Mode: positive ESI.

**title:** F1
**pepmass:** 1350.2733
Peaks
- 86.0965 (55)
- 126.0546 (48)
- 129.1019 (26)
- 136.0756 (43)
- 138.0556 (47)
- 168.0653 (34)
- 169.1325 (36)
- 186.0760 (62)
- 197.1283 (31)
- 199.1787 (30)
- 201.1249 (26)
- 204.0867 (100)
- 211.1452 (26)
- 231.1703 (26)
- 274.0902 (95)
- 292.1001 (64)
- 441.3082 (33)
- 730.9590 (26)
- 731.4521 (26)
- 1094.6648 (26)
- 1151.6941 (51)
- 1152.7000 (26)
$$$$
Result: Small ions: 138.0556 C7H8NO2+, 136.0756 C8H10NO+, 86.0965 C5H12N+. Observed at 321 s.

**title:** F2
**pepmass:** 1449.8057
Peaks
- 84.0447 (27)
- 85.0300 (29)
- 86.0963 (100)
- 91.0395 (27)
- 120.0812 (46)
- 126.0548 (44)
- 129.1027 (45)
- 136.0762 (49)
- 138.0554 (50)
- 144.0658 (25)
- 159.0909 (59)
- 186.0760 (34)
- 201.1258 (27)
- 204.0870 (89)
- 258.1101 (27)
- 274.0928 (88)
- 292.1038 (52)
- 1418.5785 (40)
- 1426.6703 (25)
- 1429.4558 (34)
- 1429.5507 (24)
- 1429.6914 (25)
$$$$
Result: Small ions: 144.0658 C6H10NO3+, 138.0554 C7H8NO2+, 136.0762 C8H10NO+, 129.1027 C6H13N2O+, 126.0548 C6H8NO2+, 120.0812 C8H10N+, 91.0395 C3H7O3+, 86.0963 C5H12N+, 84.0447 C4H6NO+. Observed at 323 s.

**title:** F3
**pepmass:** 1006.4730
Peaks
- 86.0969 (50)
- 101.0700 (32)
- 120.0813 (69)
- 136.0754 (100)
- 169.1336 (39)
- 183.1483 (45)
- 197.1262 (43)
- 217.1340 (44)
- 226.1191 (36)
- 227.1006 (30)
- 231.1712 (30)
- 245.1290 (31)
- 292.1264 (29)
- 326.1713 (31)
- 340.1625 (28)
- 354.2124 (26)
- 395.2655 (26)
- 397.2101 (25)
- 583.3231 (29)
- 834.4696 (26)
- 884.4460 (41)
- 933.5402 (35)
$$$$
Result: Small ions: 169.1336 C9H17N2O+, 120.0813 C8H10N+, 86.0969 C5H12N+. Observed at 323 s.

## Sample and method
Source given for the study: food metagenome
Instrument: maXis
Extract: ethanol
Material: food and beverage
Method: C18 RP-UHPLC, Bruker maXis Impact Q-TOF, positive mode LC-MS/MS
Dataset: Global Foodomics dataset 3500
Keywords: food
Repository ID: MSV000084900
